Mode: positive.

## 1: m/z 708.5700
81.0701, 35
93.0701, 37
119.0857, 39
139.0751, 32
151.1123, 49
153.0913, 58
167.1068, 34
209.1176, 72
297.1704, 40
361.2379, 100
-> Best ion formula, uncertain: C38H80N2O7P+. The selected precursor is its M+1 isotope peak. Confidence 0.51. Eluted at 457 s.

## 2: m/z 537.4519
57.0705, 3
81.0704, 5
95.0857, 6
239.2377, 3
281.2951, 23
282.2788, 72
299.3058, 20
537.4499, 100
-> Low-mass fragments fit 95.0857 C7H11+, 81.0704 C6H9+. Eluted at 457 s.

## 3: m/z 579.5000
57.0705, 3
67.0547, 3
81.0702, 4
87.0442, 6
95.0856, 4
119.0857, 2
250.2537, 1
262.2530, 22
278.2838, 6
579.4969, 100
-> Low-mass fragments fit 119.0857 C9H11+, 95.0856 C7H11+, 87.0442 C4H7O2+, 81.0702 C6H9+, 67.0547 C5H7+, 57.0705 C4H9+. Eluted at 457 s.

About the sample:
Source: Homo sapiens
Mass spectrometer: Q Exactive
Sample metadata: extract: ethanol-water (9:1); material: arm skin; method: C18 positive ESI, Q Exactive; clinical group: healthy
Title: Amerindians UrbanizationGradient
Repository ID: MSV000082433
